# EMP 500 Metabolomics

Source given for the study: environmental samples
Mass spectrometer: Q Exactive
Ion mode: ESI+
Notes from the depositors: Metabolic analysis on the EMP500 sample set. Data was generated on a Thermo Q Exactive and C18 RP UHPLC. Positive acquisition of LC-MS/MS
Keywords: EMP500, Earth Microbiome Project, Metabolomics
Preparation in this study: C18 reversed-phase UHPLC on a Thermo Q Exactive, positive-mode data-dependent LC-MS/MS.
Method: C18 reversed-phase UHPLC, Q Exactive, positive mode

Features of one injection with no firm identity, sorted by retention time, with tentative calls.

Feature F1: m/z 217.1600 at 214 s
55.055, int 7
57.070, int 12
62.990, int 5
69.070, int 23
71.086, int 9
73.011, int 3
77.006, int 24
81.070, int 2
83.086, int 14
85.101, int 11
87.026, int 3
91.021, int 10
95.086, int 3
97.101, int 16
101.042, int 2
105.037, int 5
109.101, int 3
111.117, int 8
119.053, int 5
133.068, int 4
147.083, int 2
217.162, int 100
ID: Ion C12H25OS+, likely [M+H]+ of C12H24OS; structure open.
Assigned peaks: 217.162 = precursor | 147.083 = C7H15OS+ (loss of C5H10) | 133.068 = C6H13OS+ (loss of C6H12) | 119.053 = C5H11OS+ (loss of C7H14) | 111.117 = C8H15+ | 109.101 = C8H13+ | 105.037 = C4H9OS+ | 101.042 = C5H9S+ | 97.101 = C7H13+ | 95.086 = C7H11+ | 91.021 = C3H7OS+ | 87.026 = C4H7S+ | 85.101 = C6H13+ | 83.086 = C6H11+ | 81.070 = C6H9+ | 77.006 = C2H5OS+ | 73.011 = C3H5S+ | 71.086 = C5H11+ | 69.070 = C5H9+ | 62.990 = CH3OS+ | 57.070 = C4H9+ | 55.055 = C4H7+

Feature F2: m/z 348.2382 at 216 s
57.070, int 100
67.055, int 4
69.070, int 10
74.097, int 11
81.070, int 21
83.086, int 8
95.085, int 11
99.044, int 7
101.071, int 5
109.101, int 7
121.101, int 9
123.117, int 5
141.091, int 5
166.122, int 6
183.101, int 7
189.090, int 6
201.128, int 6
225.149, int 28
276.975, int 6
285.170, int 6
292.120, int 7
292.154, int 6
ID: Ion C17H34NO6+, likely [M+NH4]+ of C17H30O6; structure open. Class: Fatty Acyls. A better scan would help confirm this.
Assigned peaks: 285.170 = C15H25O5+ (loss of C2H9NO) | 201.128 = C14H17O+ | 189.090 = C12H13O2+ | 166.122 = C10H16NO+ | 141.091 = C8H13O2+ | 123.117 = C9H15+ | 121.101 = C9H13+ | 109.101 = C8H13+ | 99.044 = C5H7O2+ | 95.085 = C7H11+ | 83.086 = C6H11+ | 81.070 = C6H9+ | 69.070 = C5H9+ | 67.055 = C5H7+ | 57.070 = C4H9+

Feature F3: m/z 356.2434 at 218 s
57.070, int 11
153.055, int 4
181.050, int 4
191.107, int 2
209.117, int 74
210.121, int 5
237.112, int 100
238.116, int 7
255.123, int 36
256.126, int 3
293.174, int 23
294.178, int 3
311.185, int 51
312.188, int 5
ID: Ion C19H34NO5+, likely [M+NH4]+ of C19H30O5; structure open.
Assigned peaks: 311.185 = C17H27O5+ (loss of C2H7N) | 293.174 = C17H25O4+ (loss of C2H9NO) | 255.123 = C13H19O5+ | 209.117 = C12H17O3+ | 181.050 = C9H9O4+ | 57.070 = C4H9+

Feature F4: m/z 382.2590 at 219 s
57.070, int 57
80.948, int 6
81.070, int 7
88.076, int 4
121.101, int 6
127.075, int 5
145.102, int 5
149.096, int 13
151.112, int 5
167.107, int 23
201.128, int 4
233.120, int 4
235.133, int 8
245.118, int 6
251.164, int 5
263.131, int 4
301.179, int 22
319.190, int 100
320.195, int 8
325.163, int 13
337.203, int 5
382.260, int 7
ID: Ion C21H36NO5+, likely [M+NH4]+ of C21H32O5; structure open.
Assigned peaks: 382.260 = precursor | 337.203 = C19H29O5+ (loss of C2H7N) | 319.190 = C19H27O4+ (loss of C2H9NO) | 301.179 = C19H25O3+ (loss of C2H11NO2) | 251.164 = C15H23O3+ | 235.133 = C14H19O3+ | 201.128 = C14H17O+ | 167.107 = C10H15O2+ | 151.112 = C10H15O+ | 149.096 = C10H13O+ | 145.102 = C11H13+ | 127.075 = C7H11O2+ | 121.101 = C9H13+ | 81.070 = C6H9+ | 57.070 = C4H9+

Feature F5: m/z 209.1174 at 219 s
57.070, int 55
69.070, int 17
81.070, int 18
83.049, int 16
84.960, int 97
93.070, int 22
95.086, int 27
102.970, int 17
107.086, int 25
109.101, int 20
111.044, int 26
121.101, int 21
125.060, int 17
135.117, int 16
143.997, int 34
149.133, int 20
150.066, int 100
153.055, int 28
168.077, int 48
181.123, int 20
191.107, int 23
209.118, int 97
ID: Ion formula probably C12H17O3+.
Assigned peaks: 209.118 = precursor | 191.107 = C12H15O2+ (loss of H2O) | 181.123 = C11H17O2+ (loss of CO) | 153.055 = C8H9O3+ (loss of C4H8) | 135.117 = C10H15+ (loss of C2H2O3) | 125.060 = C7H9O2+ (loss of C5H8O) | 121.101 = C9H13+ (loss of C3H4O3) | 111.044 = C6H7O2+ (loss of C6H10O) | 109.101 = C8H13+ | 107.086 = C8H11+ | 95.086 = C7H11+ | 93.070 = C7H9+ | 83.049 = C5H7O+ | 81.070 = C6H9+ | 69.070 = C5H9+ | 57.070 = C4H9+

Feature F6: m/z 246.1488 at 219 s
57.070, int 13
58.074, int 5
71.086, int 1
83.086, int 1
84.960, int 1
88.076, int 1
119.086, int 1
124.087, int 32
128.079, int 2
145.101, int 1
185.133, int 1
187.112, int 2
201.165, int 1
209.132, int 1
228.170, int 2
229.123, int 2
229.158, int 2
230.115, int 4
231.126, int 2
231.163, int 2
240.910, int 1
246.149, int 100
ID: Ion formula probably C15H20NO2+.

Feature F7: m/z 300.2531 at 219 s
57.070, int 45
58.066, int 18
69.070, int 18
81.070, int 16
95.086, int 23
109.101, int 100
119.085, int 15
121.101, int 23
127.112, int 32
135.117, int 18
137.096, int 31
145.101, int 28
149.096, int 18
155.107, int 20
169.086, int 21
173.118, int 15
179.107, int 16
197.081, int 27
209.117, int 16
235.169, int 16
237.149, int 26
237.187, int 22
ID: Ion C17H34NO3+, likely [M+NH4]+ of C17H30O3; structure open.
Assigned peaks: 173.118 = C9H17O3+ | 155.107 = C9H15O2+ | 149.096 = C10H13O+ | 145.101 = C11H13+ | 137.096 = C9H13O+ | 135.117 = C10H15+ | 127.112 = C8H15O+ | 121.101 = C9H13+ | 119.085 = C9H11+ | 109.101 = C8H13+ | 95.086 = C7H11+ | 81.070 = C6H9+ | 69.070 = C5H9+ | 57.070 = C4H9+

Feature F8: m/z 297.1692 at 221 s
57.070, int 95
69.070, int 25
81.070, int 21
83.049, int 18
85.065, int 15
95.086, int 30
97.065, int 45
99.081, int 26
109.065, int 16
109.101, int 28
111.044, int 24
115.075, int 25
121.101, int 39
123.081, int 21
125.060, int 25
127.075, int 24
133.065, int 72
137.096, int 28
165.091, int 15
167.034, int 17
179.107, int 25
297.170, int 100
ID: Ion formula probably C16H25O5+.
Assigned peaks: 297.170 = precursor | 179.107 = C11H15O2+ | 167.034 = C8H7O4+ | 165.091 = C10H13O2+ | 137.096 = C9H13O+ | 133.065 = C9H9O+ | 127.075 = C7H11O2+ | 125.060 = C7H9O2+ | 123.081 = C8H11O+ | 121.101 = C9H13+ | 115.075 = C6H11O2+ | 111.044 = C6H7O2+ | 109.101 = C8H13+ | 109.065 = C7H9O+ | 99.081 = C6H11O+ | 97.065 = C6H9O+ | 95.086 = C7H11+ | 85.065 = C5H9O+ | 83.049 = C5H7O+ | 81.070 = C6H9+ | 69.070 = C5H9+ | 57.070 = C4H9+

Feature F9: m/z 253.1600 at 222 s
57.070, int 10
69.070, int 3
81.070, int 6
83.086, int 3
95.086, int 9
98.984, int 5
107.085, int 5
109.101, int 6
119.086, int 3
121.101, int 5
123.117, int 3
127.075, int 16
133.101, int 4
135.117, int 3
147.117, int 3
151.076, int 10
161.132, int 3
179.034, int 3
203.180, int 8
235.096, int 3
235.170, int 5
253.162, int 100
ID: Fragments with one fitting formula: 161.132 C12H17+, 147.117 C11H15+, 135.117 C10H15+, 133.101 C10H13+, 121.101 C9H13+, 119.086 C9H11+, 109.101 C8H13+, 107.085 C8H11+, 95.086 C7H11+, 83.086 C6H11+, 81.070 C6H9+, 69.070 C5H9+, 57.070 C4H9+.

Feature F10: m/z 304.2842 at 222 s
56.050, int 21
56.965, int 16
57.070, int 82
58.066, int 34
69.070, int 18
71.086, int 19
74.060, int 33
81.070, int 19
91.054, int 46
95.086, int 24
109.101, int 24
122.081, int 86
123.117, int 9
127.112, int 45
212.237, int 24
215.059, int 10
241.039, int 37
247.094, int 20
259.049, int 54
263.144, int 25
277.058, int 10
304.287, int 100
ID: Fragments with one fitting formula: 122.081 C4H12NO3+, 95.086 C7H11+, 91.054 C7H7+, 81.070 C6H9+, 74.060 C3H8NO+, 71.086 C5H11+, 69.070 C5H9+, 58.066 C3H8N+, 57.070 C4H9+, 56.050 C3H6N+. Often a marker: 91.054 (benzyl or tropylium); isomers are possible.

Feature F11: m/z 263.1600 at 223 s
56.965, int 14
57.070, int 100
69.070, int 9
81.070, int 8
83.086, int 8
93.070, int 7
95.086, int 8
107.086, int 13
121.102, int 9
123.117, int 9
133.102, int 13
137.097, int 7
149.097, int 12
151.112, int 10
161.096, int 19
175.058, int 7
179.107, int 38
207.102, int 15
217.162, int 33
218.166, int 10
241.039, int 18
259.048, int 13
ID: Fragments with one fitting formula: 133.102 C10H13+, 123.117 C9H15+, 121.102 C9H13+, 107.086 C8H11+, 95.086 C7H11+, 93.070 C7H9+, 83.086 C6H11+, 81.070 C6H9+, 69.070 C5H9+, 57.070 C4H9+.

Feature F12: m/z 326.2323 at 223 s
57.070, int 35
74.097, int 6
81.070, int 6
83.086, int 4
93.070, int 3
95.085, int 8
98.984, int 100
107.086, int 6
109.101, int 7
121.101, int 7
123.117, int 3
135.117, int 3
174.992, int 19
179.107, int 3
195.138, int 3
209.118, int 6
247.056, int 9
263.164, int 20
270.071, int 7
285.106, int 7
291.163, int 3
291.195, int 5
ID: Ion formula probably C18H32NO4+. Much of the strong signal is not assigned to this ion.

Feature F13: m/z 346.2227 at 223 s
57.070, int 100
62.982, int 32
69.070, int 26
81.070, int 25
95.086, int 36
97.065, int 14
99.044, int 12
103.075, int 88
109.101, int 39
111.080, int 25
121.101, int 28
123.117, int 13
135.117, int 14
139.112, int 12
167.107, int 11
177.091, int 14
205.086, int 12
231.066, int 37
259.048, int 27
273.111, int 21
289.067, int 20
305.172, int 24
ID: Ion C17H32NO6+, likely [M+NH4]+ of C17H28O6; structure open. A better scan would help confirm this.
Assigned peaks: 177.091 = C11H13O2+ | 167.107 = C10H15O2+ | 139.112 = C9H15O+ | 135.117 = C10H15+ | 123.117 = C9H15+ | 121.101 = C9H13+ | 111.080 = C7H11O+ | 109.101 = C8H13+ | 103.075 = C5H11O2+ | 99.044 = C5H7O2+ | 97.065 = C6H9O+ | 95.086 = C7H11+ | 81.070 = C6H9+ | 69.070 = C5H9+ | 57.070 = C4H9+

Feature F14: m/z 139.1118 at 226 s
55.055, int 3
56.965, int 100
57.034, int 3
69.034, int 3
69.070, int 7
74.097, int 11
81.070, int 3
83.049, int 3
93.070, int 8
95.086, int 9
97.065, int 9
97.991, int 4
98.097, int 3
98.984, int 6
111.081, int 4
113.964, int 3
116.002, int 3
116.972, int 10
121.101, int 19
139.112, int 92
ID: The ion is C9H15O+.

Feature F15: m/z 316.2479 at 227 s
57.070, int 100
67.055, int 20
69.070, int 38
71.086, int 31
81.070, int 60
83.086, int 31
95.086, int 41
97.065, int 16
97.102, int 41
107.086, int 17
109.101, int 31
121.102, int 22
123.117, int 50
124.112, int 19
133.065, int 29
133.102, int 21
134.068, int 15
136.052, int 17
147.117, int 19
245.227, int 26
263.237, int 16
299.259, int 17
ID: Ion formula probably C17H34NO4+.
Assigned peaks: 147.117 = C11H15+ | 136.052 = C8H8O2+• | 133.102 = C10H13+ | 133.065 = C9H9O+ | 123.117 = C9H15+ | 121.102 = C9H13+ | 109.101 = C8H13+ | 107.086 = C8H11+ | 97.102 = C7H13+ | 97.065 = C6H9O+ | 95.086 = C7H11+ | 83.086 = C6H11+ | 81.070 = C6H9+ | 71.086 = C5H11+ | 69.070 = C5H9+ | 67.055 = C5H7+ | 57.070 = C4H9+

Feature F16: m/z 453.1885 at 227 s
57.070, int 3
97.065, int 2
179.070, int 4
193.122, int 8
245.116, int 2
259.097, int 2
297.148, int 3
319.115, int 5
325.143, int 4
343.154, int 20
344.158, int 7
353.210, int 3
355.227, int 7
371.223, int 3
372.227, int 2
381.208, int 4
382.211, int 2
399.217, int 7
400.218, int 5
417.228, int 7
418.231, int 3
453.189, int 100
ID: Ion C24H30NaO7+, likely [M+Na]+ of C24H30O7; structure open.
Assigned peaks: 453.189 = precursor | 343.154 = C20H23O5+ | 319.115 = C15H20NaO6+ | 259.097 = C15H15O4+ | 245.116 = C13H18NaO3+ | 193.122 = C12H17O2+ | 179.070 = C10H11O3+ | 97.065 = C6H9O+ | 57.070 = C4H9+

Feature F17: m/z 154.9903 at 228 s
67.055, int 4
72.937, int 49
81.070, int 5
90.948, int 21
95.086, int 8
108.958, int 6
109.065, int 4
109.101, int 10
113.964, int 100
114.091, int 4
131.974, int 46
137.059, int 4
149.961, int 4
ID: Reads as inorganic or metal-containing ion.

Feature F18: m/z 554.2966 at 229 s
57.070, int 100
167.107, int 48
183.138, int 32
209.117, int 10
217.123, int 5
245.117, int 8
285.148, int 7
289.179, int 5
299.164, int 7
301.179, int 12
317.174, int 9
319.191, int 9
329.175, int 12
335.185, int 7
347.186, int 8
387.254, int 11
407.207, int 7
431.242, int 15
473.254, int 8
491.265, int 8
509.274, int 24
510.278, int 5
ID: Ion formula probably C28H44NO10+. Another ion of the same compound would help confirm this.
Assigned peaks: 509.274 = C27H41O9+ (loss of CH3NO) | 491.265 = C27H39O8+ (loss of CH5NO2) | 473.254 = C27H37O7+ (loss of CH7NO3) | 431.242 = C25H35O6+ | 407.207 = C22H31O7+ | 387.254 = C24H35O4+ | 347.186 = C20H27O5+ | 335.185 = C19H27O5+ | 329.175 = C20H25O4+ | 319.191 = C19H27O4+ | 317.174 = C19H25O4+ | 301.179 = C19H25O3+ | 299.164 = C19H23O3+ | 289.179 = C18H25O3+ | 285.148 = C18H21O3+ | 245.117 = C15H17O3+ | 217.123 = C14H17O2+ | 209.117 = C12H17O3+ | 183.138 = C11H19O2+ | 167.107 = C10H15O2+ | 57.070 = C4H9+

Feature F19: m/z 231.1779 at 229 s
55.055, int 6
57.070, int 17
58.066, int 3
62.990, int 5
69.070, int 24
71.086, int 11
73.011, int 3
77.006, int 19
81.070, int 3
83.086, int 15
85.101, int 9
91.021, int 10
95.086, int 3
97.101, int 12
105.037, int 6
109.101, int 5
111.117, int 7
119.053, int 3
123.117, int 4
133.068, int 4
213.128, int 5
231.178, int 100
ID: Ion C13H27OS+, likely [M+H]+ of C13H26OS; structure open.
Chance of each structure for C13H26OS [M+H]+: 0.11 1-sulfinyltridecane, CCCCCCCCCCCCC=S=O | 0.89 not listed
Assigned peaks: 231.178 = precursor | 133.068 = C6H13OS+ (loss of C7H14) | 123.117 = C9H15+ | 119.053 = C5H11OS+ | 111.117 = C8H15+ | 109.101 = C8H13+ | 105.037 = C4H9OS+ | 97.101 = C7H13+ | 95.086 = C7H11+ | 91.021 = C3H7OS+ | 85.101 = C6H13+ | 83.086 = C6H11+ | 81.070 = C6H9+ | 77.006 = C2H5OS+ | 73.011 = C3H5S+ | 71.086 = C5H11+ | 69.070 = C5H9+ | 62.990 = CH3OS+ | 57.070 = C4H9+ | 55.055 = C4H7+

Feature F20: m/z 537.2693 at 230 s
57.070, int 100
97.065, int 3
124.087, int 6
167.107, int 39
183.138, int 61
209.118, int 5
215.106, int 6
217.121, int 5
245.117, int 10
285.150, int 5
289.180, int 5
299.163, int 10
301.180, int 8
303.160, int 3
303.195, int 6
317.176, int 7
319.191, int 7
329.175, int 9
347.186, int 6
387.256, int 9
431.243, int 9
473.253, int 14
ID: Ion C28H41O10+, likely [M+H]+ of C28H40O10; structure open.
Assigned peaks: 473.253 = C27H37O7+ (loss of CH2O2 + H2O) | 431.243 = C25H35O6+ | 347.186 = C20H27O5+ | 329.175 = C20H25O4+ | 319.191 = C19H27O4+ | 317.176 = C19H25O4+ | 303.195 = C19H27O3+ | 301.180 = C19H25O3+ | 299.163 = C19H23O3+ | 289.180 = C18H25O3+ | 285.150 = C18H21O3+ | 245.117 = C15H17O3+ | 215.106 = C14H15O2+ | 209.118 = C12H17O3+ | 183.138 = C11H19O2+ | 167.107 = C10H15O2+ | 57.070 = C4H9+

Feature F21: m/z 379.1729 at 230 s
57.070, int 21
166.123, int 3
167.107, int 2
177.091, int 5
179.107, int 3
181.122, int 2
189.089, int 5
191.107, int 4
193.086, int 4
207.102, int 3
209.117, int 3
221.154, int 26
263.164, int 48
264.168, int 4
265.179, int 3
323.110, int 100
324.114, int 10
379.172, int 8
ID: Ion formula probably C18H28NaO7+. Another ion of the same compound would help confirm this.
Assigned peaks: 379.172 = precursor | 323.110 = C14H20NaO7+ (loss of C4H8) | 263.164 = C16H23O3+ | 221.154 = C14H21O2+ | 191.107 = C12H15O2+ | 189.089 = C10H14NaO2+ | 177.091 = C11H13O2+ | 57.070 = C4H9+

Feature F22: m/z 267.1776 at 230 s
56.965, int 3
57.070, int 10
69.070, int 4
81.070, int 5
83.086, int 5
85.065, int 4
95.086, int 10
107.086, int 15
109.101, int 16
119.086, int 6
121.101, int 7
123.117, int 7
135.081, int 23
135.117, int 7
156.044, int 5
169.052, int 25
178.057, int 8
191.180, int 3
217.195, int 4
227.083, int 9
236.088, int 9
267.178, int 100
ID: Ion formula probably C16H27OS+. A better scan would help confirm this.
Assigned peaks: 267.178 = precursor | 217.195 = C16H25+ (loss of H2OS) | 191.180 = C14H23+ (loss of C2H4OS) | 135.117 = C10H15+ | 135.081 = C9H11O+ | 123.117 = C9H15+ | 121.101 = C9H13+ | 119.086 = C9H11+ | 109.101 = C8H13+ | 107.086 = C8H11+ | 95.086 = C7H11+ | 85.065 = C5H9O+ | 83.086 = C6H11+ | 81.070 = C6H9+ | 69.070 = C5H9+ | 57.070 = C4H9+
